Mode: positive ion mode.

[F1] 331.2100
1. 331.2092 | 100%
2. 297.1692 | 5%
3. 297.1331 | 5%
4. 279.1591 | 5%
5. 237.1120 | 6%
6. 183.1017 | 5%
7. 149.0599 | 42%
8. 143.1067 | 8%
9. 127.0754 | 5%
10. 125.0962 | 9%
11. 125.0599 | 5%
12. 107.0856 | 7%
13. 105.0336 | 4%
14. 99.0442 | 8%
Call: Best ion formula, uncertain: C15H32NaO6+. This ion alone may not settle the call. RT 146 s.

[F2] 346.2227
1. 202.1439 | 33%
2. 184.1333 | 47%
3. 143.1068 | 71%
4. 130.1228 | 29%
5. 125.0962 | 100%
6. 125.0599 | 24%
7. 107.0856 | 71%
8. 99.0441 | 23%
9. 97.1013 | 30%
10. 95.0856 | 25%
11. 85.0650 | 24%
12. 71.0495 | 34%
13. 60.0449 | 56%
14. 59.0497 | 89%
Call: Best ion formula, uncertain: C17H32NO6+. (p = 0.81). RT 151 s.
Peak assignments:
- m/z 59.0497 C3H7O+
- m/z 71.0495 C4H7O+
- m/z 85.0650 C5H9O+
- m/z 95.0856 C7H11+
- m/z 97.1013 C7H13+
- m/z 99.0441 C5H7O2+
- m/z 107.0856 C8H11+
- m/z 125.0599 C7H9O2+
- m/z 125.0962 C8H13O+
- m/z 143.1068 C8H15O2+
- m/z 184.1333 C10H18NO2+
- m/z 202.1439 C10H20NO3+

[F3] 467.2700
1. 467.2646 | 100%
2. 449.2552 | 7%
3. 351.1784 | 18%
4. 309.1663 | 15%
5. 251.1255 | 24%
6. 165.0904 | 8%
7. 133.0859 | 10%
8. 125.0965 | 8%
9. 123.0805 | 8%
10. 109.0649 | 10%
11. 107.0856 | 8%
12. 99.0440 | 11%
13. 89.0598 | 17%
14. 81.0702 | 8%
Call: Low-mass fragments fit 107.0856 C8H11+, 89.0598 C4H9O2+, 81.0702 C6H9+. RT 157 s.

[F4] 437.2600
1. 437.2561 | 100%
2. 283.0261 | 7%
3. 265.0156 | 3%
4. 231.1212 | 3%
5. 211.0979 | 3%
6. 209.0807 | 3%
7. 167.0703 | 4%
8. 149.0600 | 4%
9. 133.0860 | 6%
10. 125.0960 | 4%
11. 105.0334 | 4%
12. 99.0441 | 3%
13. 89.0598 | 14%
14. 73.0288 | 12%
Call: Low-mass fragments fit 89.0598 C4H9O2+, 73.0288 C3H5O2+. RT 147 s.

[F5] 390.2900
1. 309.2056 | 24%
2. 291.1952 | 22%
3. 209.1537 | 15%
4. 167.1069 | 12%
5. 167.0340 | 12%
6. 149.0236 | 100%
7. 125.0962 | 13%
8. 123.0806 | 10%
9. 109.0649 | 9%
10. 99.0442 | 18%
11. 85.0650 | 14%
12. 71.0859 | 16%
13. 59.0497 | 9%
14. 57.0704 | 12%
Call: Low-mass fragments fit 71.0859 C5H11+, 59.0497 C3H7O+, 57.0704 C4H9+. RT 146 s.

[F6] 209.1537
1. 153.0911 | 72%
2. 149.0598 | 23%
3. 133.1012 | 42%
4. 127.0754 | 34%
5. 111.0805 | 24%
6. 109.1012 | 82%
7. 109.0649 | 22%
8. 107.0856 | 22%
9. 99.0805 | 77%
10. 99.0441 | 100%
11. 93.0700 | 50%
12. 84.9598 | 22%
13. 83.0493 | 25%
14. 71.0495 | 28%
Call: Likely formula C13H20O2 ([M+H]+, ion C13H21O2+). (p = 0.82). RT 155 s.
Peak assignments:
- m/z 71.0495 C4H7O+
- m/z 83.0493 C5H7O+
- m/z 93.0700 C7H9+
- m/z 99.0441 C5H7O2+
- m/z 99.0805 C6H11O+
- m/z 107.0856 C8H11+
- m/z 109.0649 C7H9O+
- m/z 109.1012 C8H13+
- m/z 111.0805 C7H11O+ (loss of C6H10O)
- m/z 127.0754 C7H11O2+ (loss of C6H10)
- m/z 133.1012 C10H13+ (loss of C3H8O2)
- m/z 153.0911 C9H13O2+ (loss of C4H8)

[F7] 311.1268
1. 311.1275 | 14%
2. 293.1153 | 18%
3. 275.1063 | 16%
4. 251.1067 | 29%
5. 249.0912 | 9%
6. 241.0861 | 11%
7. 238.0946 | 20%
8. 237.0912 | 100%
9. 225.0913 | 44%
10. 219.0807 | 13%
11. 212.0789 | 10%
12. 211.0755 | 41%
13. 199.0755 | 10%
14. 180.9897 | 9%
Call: Likely formula C19H18O4 ([M+H]+, ion C19H19O4+). (p = 0.84). RT 138 s.
Peak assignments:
- m/z 199.0755 C13H11O2+
- m/z 211.0755 C14H11O2+
- m/z 219.0807 C16H11O+ (loss of C3H8O3)
- m/z 225.0913 C15H13O2+ (loss of C4H6O2)
- m/z 237.0912 C16H13O2+ (loss of C3H6O2)
- m/z 241.0861 C15H13O3+ (loss of C4H6O)
- m/z 249.0912 C17H13O2+ (loss of C2H6O2)
- m/z 251.1067 C17H15O2+ (loss of C2H4O2)
- m/z 275.1063 C19H15O2+ (loss of 2 H2O)
- m/z 311.1275 C19H19O4+ (precursor)
Chance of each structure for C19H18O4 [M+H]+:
- O=C1CCc2ccc(O)c(c2)-c2cc(ccc2O)CCC2OC12: 0.09
- O=C1C=CC(O)Cc2ccc(O)c(c2)-c2cc(ccc2O)CC1: 0.07
- O=C1C=CCCc2ccc(O)c(c2)-c2cc(ccc2O)CC1O: 0.05
- O=C1Cc2ccc(O)c(c2)-c2cc(ccc2O)CCCC2OC12: 0.05
- other: 0.74

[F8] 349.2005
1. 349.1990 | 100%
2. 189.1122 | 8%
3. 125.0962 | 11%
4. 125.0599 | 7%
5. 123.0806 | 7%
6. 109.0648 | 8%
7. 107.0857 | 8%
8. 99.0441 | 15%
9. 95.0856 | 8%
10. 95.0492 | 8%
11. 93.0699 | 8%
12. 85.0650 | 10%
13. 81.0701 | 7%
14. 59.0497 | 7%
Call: Ion formula C20H29O5+; adduct and structure open. A better scan would help confirm this. (p = 0.92). RT 157 s.
Peak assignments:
- m/z 59.0497 C3H7O+
- m/z 81.0701 C6H9+
- m/z 85.0650 C5H9O+
- m/z 93.0699 C7H9+
- m/z 95.0492 C6H7O+
- m/z 95.0856 C7H11+
- m/z 99.0441 C5H7O2+
- m/z 107.0857 C8H11+
- m/z 109.0648 C7H9O+
- m/z 123.0806 C8H11O+
- m/z 125.0599 C7H9O2+
- m/z 125.0962 C8H13O+
- m/z 189.1122 C9H17O4+
- m/z 349.1990 C20H29O5+ (precursor)

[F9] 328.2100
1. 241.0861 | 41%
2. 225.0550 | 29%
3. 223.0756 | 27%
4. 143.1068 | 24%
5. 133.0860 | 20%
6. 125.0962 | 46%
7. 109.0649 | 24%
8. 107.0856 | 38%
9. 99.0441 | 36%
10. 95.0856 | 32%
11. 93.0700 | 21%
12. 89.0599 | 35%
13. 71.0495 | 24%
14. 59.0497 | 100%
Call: Best ion formula, uncertain: C17H30NO5+. (p = 0.70). RT 151 s.
Peak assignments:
- m/z 59.0497 C3H7O+
- m/z 71.0495 C4H7O+
- m/z 93.0700 C7H9+
- m/z 95.0856 C7H11+
- m/z 99.0441 C5H7O2+
- m/z 107.0856 C8H11+
- m/z 109.0649 C7H9O+
- m/z 125.0962 C8H13O+
- m/z 143.1068 C8H15O2+

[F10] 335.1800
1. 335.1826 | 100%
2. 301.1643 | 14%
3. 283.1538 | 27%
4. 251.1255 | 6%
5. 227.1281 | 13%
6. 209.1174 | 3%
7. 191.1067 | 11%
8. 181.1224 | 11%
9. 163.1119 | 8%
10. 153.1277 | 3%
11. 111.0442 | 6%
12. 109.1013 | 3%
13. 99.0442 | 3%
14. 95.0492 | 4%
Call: Low-mass fragments fit 109.1013 C8H13+. RT 142 s.

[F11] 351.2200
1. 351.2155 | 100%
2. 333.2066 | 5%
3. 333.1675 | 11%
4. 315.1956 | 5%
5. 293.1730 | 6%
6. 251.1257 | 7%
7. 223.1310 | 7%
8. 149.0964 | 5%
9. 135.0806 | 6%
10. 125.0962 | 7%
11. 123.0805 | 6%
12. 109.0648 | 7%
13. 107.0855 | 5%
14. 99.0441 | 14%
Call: Best ion formula, uncertain: C20H31O5+. (p = 0.81). RT 142 s.
Peak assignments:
- m/z 99.0441 C5H7O2+
- m/z 107.0855 C8H11+
- m/z 109.0648 C7H9O+
- m/z 123.0805 C8H11O+
- m/z 125.0962 C8H13O+
- m/z 135.0806 C9H11O+
- m/z 149.0964 C10H13O+
- m/z 293.1730 C17H25O4+ (loss of C3H6O)
- m/z 315.1956 C20H27O3+ (loss of 2 H2O)
- m/z 333.2066 C20H29O4+ (loss of H2O)
- m/z 351.2155 C20H31O5+ (precursor)

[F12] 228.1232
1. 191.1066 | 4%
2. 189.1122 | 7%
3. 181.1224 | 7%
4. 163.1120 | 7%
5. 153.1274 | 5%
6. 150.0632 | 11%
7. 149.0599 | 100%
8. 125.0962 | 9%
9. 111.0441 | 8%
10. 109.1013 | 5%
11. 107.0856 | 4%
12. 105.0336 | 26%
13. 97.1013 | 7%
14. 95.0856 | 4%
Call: [M+NH4]+ of C11H14O4, probably 2-(2-Hydroxyethoxy)ethyl benzoate, O=C(OCCOCCO)c1ccccc1. Class: Benzene and substituted derivatives. (p = 0.76). RT 150 s.
Peak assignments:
- m/z 97.1013 C7H13+
- m/z 105.0336 C7H5O+ benzoyl
- m/z 107.0856 C8H11+
- m/z 109.1013 C8H13+
- m/z 111.0441 C6H7O2+
- m/z 125.0962 C8H13O+
- m/z 149.0599 C9H9O2+ (*CCOC(=O)c1ccccc1)
- m/z 153.1274 C10H17O+ (loss of CHNO3)
- m/z 189.1122 C9H17O4+ (loss of C2HN)
Chance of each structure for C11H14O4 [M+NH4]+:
- 2-(2-Hydroxyethoxy)ethyl benzoate, O=C(OCCOCCO)c1ccccc1: 0.76
- other: 0.24

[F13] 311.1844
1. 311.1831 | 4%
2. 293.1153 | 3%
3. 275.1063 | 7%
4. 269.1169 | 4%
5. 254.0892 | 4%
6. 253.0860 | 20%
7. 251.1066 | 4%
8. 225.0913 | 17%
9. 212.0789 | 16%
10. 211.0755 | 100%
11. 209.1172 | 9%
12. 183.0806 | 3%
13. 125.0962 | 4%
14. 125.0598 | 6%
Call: Reads as calcium adduct ion (CaC11H31N2O5+). (p = 0.59). RT 142 s.

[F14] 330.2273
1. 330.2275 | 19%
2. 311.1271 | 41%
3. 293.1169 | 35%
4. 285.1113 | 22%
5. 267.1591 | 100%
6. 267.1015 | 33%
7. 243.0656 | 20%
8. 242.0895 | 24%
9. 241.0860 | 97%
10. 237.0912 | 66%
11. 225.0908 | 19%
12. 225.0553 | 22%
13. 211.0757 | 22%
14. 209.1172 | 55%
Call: Likely formula C17H28O5 ([M+NH4]+, ion C17H32NO5+). Much of the strong signal is not assigned to this ion. RT 138 s.

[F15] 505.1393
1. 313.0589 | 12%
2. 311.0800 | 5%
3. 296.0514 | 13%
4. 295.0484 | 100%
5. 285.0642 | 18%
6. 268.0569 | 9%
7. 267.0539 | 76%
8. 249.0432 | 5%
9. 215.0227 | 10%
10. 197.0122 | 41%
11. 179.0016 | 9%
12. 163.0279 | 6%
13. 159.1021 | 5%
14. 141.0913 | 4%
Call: Ranked ion formulas (unconfirmed): C21H29O12S+ (score 0.10, explains 96%). RT 149 s.

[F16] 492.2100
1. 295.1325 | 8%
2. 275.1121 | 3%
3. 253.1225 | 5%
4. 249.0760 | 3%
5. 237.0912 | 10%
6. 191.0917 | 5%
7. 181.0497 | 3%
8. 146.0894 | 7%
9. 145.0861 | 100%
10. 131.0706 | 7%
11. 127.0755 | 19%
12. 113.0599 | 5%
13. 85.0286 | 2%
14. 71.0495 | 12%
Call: Likely formula C21H30O12 ([M+NH4]+, ion C21H34NO12+). A better scan would help confirm this. (p = 0.78). RT 140 s.
Peak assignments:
- m/z 71.0495 C4H7O+
- m/z 113.0599 C6H9O2+
- m/z 127.0755 C7H11O2+
- m/z 131.0706 C6H11O3+
- m/z 145.0861 C7H13O3+
- m/z 191.0917 C8H15O5+
- m/z 237.0912 C16H13O2+
- m/z 253.1225 C17H17O2+
- m/z 295.1325 C19H19O3+

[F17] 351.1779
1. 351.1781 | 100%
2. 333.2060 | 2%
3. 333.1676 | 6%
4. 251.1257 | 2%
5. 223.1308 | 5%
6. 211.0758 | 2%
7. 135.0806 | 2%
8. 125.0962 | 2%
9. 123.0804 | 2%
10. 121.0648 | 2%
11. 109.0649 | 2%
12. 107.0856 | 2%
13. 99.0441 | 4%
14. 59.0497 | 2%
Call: Likely formula C17H28O6 ([M+Na]+, ion C17H28NaO6+). (p = 0.80). RT 143 s.
Peak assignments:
- m/z 59.0497 C3H7O+
- m/z 99.0441 C5H7O2+
- m/z 107.0856 C8H11+
- m/z 109.0649 C7H9O+
- m/z 121.0648 C8H9O+
- m/z 123.0804 C8H11O+
- m/z 125.0962 C8H13O+
- m/z 135.0806 C9H11O+
- m/z 223.1308 C11H20NaO3+
- m/z 251.1257 C12H20NaO4+
- m/z 333.1676 C17H26NaO5+ (loss of H2O)
- m/z 351.1781 C17H28NaO6+ (precursor)

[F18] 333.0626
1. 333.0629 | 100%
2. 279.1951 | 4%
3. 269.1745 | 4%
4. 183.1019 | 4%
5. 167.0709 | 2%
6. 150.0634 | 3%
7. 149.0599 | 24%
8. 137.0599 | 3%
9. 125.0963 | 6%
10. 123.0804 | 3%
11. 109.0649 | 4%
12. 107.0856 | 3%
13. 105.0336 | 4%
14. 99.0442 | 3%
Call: Tentatively Sulfadimethoxine, COc1cc(NS(=O)(=O)c2ccc(N)cc2)nc(OC)n1 or a related isomer (C12H14N4O4S, [M+Na]+). This ion alone may not settle the call. (p = 0.67). RT 156 s.
Peak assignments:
- m/z 99.0442 C5H7O2+
- m/z 105.0336 C7H5O+
- m/z 107.0856 C8H11+
- m/z 109.0649 C7H9O+
- m/z 123.0804 C8H11O+
- m/z 125.0963 C8H13O+
- m/z 137.0599 C8H9O2+
- m/z 149.0599 C9H9O2+
- m/z 167.0709 C9H11O3+
- m/z 183.1019 C11H14NNa+•
- m/z 333.0629 C12H14N4NaO4S+ (precursor)

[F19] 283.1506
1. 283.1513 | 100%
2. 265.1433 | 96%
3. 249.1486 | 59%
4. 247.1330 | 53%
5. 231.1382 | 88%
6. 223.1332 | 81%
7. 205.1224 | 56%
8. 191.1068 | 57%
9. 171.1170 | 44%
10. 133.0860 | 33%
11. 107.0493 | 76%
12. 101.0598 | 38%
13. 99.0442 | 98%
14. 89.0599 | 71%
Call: Best ion formula, uncertain: C13H24NaO5+. This spectrum alone may not be enough to confirm it. (p = 0.59). RT 150 s.
Peak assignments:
- m/z 89.0599 C4H9O2+
- m/z 99.0442 C5H7O2+
- m/z 101.0598 C5H9O2+
- m/z 107.0493 C7H7O+
- m/z 133.0860 C6H13O3+
- m/z 191.1068 C12H15O2+ (loss of CH9NaO3)
- m/z 205.1224 C13H17O2+ (loss of H7NaO3)
- m/z 223.1332 C13H19O3+ (loss of H5NaO2)
- m/z 283.1513 C13H24NaO5+ (precursor)

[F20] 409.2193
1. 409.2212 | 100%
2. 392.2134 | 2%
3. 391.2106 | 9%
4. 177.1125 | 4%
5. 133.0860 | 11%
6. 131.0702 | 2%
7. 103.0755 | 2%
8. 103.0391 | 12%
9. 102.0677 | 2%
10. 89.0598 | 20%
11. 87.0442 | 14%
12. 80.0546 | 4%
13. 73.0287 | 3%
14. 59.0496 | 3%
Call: Likely formula C20H34O7 ([M+Na]+, ion C20H34NaO7+). (p = 0.81). RT 137 s.
Peak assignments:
- m/z 59.0496 C3H7O+
- m/z 73.0287 C3H5O2+
- m/z 87.0442 C4H7O2+
- m/z 89.0598 C4H9O2+
- m/z 103.0391 C4H7O3+
- m/z 103.0755 C5H11O2+
- m/z 131.0702 C6H11O3+
- m/z 133.0860 C6H13O3+
- m/z 177.1125 C8H17O4+
- m/z 391.2106 C20H32NaO6+ (loss of H2O)
- m/z 409.2212 C20H34NaO7+ (precursor)

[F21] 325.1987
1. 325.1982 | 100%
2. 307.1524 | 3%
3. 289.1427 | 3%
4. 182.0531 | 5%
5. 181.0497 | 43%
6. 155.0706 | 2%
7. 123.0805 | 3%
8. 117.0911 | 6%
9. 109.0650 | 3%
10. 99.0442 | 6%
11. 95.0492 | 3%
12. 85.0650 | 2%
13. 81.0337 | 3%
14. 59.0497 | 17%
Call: Ranked ion formulas (unconfirmed): C18H29O5+ (score 0.64, explains 80%). Assuming C18H29O5+: main product ions: 181.0497 C9H9O4+, 155.0706 C8H11O3+, 123.0805 C8H11O+, 117.0911 C6H13O2+, 109.0650 C7H9O+, 99.0442 C5H7O2+, 95.0492 C6H7O+, 85.0650 C5H9O+, 81.0337 C5H5O+, 59.0497 C3H7O+. RT 143 s.

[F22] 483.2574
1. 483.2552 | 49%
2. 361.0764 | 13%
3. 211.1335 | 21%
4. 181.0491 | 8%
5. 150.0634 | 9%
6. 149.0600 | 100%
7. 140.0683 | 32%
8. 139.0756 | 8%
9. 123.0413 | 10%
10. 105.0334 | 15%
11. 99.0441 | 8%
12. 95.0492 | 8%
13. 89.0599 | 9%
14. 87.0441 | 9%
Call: Best ion formula, uncertain: C23H40NaO9+. This spectrum alone may not be enough to confirm it. (p = 0.62). RT 148 s.
Peak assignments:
- m/z 87.0441 C4H7O2+
- m/z 89.0599 C4H9O2+
- m/z 95.0492 C6H7O+
- m/z 99.0441 C5H7O2+
- m/z 105.0334 C7H5O+
- m/z 123.0413 C5H8NaO2+
- m/z 139.0756 C8H11O2+
- m/z 149.0600 C9H9O2+
- m/z 181.0491 C9H9O4+
- m/z 211.1335 C12H19O3+
- m/z 483.2552 C23H40NaO9+ (precursor)

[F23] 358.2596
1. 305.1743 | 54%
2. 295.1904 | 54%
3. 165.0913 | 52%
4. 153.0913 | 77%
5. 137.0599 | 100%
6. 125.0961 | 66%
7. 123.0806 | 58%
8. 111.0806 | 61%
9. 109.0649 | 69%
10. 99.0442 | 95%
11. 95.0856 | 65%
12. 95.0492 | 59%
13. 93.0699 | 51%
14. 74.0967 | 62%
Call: Best ion formula, uncertain: C19H36NO5+. A better scan would help confirm this. (p = 0.80). RT 144 s.
Peak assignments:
- m/z 93.0699 C7H9+
- m/z 95.0492 C6H7O+
- m/z 95.0856 C7H11+
- m/z 99.0442 C5H7O2+
- m/z 109.0649 C7H9O+
- m/z 111.0806 C7H11O+
- m/z 123.0806 C8H11O+
- m/z 125.0961 C8H13O+
- m/z 137.0599 C8H9O2+
- m/z 153.0913 C9H13O2+
- m/z 165.0913 C10H13O2+
- m/z 295.1904 C17H27O4+ (loss of C2H9NO)

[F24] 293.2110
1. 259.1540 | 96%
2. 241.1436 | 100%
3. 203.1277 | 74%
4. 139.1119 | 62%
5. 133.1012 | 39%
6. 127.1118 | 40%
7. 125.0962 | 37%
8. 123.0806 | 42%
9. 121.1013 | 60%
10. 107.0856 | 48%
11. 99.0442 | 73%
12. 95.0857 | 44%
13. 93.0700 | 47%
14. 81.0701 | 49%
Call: Ion formula C18H29O3+; adduct and structure open. (p = 1.00). RT 147 s.
Peak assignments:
- m/z 81.0701 C6H9+
- m/z 93.0700 C7H9+
- m/z 95.0857 C7H11+
- m/z 99.0442 C5H7O2+
- m/z 107.0856 C8H11+
- m/z 121.1013 C9H13+
- m/z 123.0806 C8H11O+
- m/z 125.0962 C8H13O+
- m/z 127.1118 C8H15O+
- m/z 133.1012 C10H13+
- m/z 139.1119 C9H15O+

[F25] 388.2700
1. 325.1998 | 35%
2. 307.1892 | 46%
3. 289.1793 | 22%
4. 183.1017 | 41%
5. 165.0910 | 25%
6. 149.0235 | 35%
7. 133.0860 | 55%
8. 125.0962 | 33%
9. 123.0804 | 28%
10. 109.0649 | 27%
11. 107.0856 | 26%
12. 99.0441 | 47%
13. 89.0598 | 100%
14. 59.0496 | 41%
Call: Likely formula C20H34O6 ([M+NH4]+, ion C20H38NO6+). (p = 0.84). RT 154 s.
Peak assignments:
- m/z 59.0496 C3H7O+
- m/z 89.0598 C4H9O2+
- m/z 99.0441 C5H7O2+
- m/z 107.0856 C8H11+
- m/z 109.0649 C7H9O+
- m/z 123.0804 C8H11O+
- m/z 125.0962 C8H13O+
- m/z 133.0860 C6H13O3+
- m/z 149.0235 C8H5O3+
- m/z 165.0910 C10H13O2+
- m/z 183.1017 C10H15O3+
- m/z 289.1793 C18H25O3+ (loss of C2H13NO3)
- m/z 307.1892 C18H27O4+ (loss of C2H11NO2)
- m/z 325.1998 C18H29O5+ (loss of C2H9NO)

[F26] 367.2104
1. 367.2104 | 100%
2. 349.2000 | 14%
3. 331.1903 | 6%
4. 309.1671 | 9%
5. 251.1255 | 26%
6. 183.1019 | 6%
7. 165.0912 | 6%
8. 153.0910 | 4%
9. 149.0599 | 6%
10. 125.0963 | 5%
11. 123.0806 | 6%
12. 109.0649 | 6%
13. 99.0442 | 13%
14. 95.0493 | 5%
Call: Reads as magnesium adduct ion (MgC16H36O5Cl+). (p = 0.67). RT 151 s.

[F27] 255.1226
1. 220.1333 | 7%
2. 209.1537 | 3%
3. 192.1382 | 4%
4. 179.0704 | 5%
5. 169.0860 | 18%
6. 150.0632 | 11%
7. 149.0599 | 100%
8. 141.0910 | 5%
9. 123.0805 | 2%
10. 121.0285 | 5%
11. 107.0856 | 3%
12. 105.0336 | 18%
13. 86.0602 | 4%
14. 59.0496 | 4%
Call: [M+H]+ of C13H18O5; best candidate, uncertain: 2-[2-(2-hydroxyethoxy)ethoxy]ethyl benzoate, O=C(OCCOCCOCCO)c1ccccc1. Class: Benzene and substituted derivatives. (p = 0.61). RT 155 s.
Peak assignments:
- m/z 59.0496 C3H7O+
- m/z 105.0336 C7H5O+
- m/z 121.0285 C7H5O2+
- m/z 141.0910 C8H13O2+
- m/z 149.0599 C9H9O2+
- m/z 169.0860 C9H13O3+ (loss of C4H6O2)
- m/z 179.0704 C10H11O3+ (loss of C3H8O2)
Chance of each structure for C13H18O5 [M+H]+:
- 2-[2-(2-hydroxyethoxy)ethoxy]ethyl benzoate, O=C(OCCOCCOCCO)c1ccccc1: 0.61
- other: 0.39

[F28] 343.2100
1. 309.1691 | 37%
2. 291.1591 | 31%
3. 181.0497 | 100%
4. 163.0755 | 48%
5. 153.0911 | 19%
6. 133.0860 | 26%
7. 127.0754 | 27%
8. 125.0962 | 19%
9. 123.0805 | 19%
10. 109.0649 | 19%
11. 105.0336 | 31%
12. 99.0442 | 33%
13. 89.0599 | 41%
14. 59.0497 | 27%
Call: Likely formula C18H30O6 ([M+H]+, ion C18H31O6+). A better scan would help confirm this. (p = 0.74). RT 151 s.
Peak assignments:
- m/z 59.0497 C3H7O+
- m/z 89.0599 C4H9O2+
- m/z 99.0442 C5H7O2+
- m/z 105.0336 C7H5O+
- m/z 109.0649 C7H9O+
- m/z 123.0805 C8H11O+
- m/z 125.0962 C8H13O+
- m/z 127.0754 C7H11O2+
- m/z 133.0860 C6H13O3+
- m/z 153.0911 C9H13O2+
- m/z 163.0755 C10H11O2+
- m/z 181.0497 C9H9O4+
- m/z 291.1591 C17H23O4+ (loss of CH8O2)
- m/z 309.1691 C17H25O5+ (loss of CH6O)

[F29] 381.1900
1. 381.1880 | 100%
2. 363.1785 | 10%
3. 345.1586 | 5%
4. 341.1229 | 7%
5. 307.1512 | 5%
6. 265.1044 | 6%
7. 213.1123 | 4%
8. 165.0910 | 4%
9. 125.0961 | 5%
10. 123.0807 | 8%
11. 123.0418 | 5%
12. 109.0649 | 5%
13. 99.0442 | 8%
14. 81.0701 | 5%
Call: Likely formula C18H30O7 ([M+Na]+, ion C18H30NaO7+). (p = 0.82). RT 144 s.
Peak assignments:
- m/z 81.0701 C6H9+
- m/z 99.0442 C5H7O2+
- m/z 109.0649 C7H9O+
- m/z 123.0418 C5H8NaO2+
- m/z 123.0807 C8H11O+
- m/z 125.0961 C8H13O+
- m/z 165.0910 C10H13O2+
- m/z 213.1123 C11H17O4+
- m/z 265.1044 C12H18NaO5+
- m/z 307.1512 C15H24NaO5+ (loss of C3H6O2)
- m/z 363.1785 C18H28NaO6+ (loss of H2O)
- m/z 381.1880 C18H30NaO7+ (precursor)

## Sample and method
Sample origin: Homo sapiens
MS platform: Q Exactive
Material: feces
Method: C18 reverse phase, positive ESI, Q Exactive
Extract: ethanol-water (9:1)
